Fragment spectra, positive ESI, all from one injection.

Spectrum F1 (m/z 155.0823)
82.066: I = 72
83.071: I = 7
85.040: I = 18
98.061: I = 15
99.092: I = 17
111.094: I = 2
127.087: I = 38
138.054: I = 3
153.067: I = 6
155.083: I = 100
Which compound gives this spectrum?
[M+H]+ of C7H10N2O2; probably Cyclo-prolylglycine, O=C1NCC(=O)N2CCCC12 or a near isomer. Observed at 55 s.
Annotated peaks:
82.066: C5H8N+
85.040: C3H5N2O+
98.061: C5H8NO+
99.092: C5H11N2+
127.087: C6H11N2O+
155.083: C7H11N2O2+ (precursor)
Structure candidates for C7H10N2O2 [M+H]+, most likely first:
Cyclo-prolylglycine, O=C1NCC(=O)N2CCCC12: 0.79
3-prop-2-enylpiperazine-2,5-dione, C=CCC1NC(=O)CNC1=O: 0.08
something else: 0.13

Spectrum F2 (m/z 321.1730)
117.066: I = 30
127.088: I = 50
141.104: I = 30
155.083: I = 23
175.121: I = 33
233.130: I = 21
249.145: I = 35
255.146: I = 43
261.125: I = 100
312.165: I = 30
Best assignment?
Small ions: 127.088 C6H11N2O+, 117.066 C4H9N2O2+. Observed at 56 s.

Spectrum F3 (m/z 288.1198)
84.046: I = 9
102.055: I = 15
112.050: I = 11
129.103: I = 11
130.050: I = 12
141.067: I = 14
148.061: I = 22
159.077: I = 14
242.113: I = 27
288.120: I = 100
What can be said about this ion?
Likely formula C11H17N3O6 ([M+H]+, ion C11H18N3O6+). Observed at 57 s.
Annotated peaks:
102.055: C4H8NO2+
129.103: C6H13N2O+
130.050: C5H8NO3+
141.067: C6H9N2O2+
148.061: C5H10NO4+
159.077: C6H11N2O3+
288.120: C11H18N3O6+ (precursor)
Structure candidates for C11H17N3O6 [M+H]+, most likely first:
2-[(2-oxopiperidin-3-yl)carbamoylamino]pentanedioic acid, O=C(O)CCC(NC(=O)NC1CCCNC1=O)C(=O)O: 0.32
something else: 0.68

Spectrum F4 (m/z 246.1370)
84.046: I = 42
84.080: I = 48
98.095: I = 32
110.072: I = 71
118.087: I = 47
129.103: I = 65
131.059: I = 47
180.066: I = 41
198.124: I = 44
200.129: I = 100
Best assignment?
Small ions: 84.046 C4H6NO+. Often a marker: 84.046 (glutamate or glutamine fragment); isomers are possible. Observed at 57 s.

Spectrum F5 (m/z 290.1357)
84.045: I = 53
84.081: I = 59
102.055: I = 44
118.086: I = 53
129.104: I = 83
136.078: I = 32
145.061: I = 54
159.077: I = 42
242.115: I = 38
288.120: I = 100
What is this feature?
Best ion formula, uncertain: C11H20N3O6+. Observed at 58 s.
Annotated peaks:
84.045: C4H6NO+
84.081: C5H10N+
102.055: C4H8NO2+
118.086: C5H12NO2+
129.104: C6H13N2O+
145.061: C5H9N2O3+
159.077: C6H11N2O3+
242.115: C10H16N3O4+
Structure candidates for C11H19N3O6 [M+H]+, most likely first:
Gly-Asp-Val, CC(C)C(NC(=O)C(CC(=O)O)NC(=O)CN)C(=O)O: 0.09
Asp-Gly-Val, CC(C)C(NC(=O)CNC(=O)C(N)CC(=O)O)C(=O)O: 0.06
CCCC(NC(=O)C(CC(=O)O)NC(=O)CN)C(=O)O (in silico): 0.04
something else: 0.81

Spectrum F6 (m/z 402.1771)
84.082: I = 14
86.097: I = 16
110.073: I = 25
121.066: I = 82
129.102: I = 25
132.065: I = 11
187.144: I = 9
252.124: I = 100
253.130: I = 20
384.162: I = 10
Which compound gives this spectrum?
Best ion formula, uncertain: C18H28NO9+. A better scan would help confirm this. Observed at 58 s.
Annotated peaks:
84.082: C5H10N+
86.097: C5H12N+
121.066: C8H9O+
252.124: C13H18NO4+

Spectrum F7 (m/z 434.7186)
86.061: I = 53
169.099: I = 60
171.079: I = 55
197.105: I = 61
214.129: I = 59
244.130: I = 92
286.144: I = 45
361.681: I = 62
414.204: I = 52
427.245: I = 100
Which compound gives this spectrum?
Small ions: 86.061 C4H8NO+. Observed at 59 s.

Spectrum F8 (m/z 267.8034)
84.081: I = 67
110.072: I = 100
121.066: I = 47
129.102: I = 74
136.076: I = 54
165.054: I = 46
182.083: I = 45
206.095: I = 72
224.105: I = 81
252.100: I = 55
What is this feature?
Unknown. Observed at 59 s.

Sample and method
Organism: Enterococcus faecium
Instrument: maXis
Strain: Enterococcus faecium 503
Material: bacterial culture
Method: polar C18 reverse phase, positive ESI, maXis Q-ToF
Extract: methanol
Time: 72 h anaerobic incubation
Medium: fecal culture medium with bile salts
Project: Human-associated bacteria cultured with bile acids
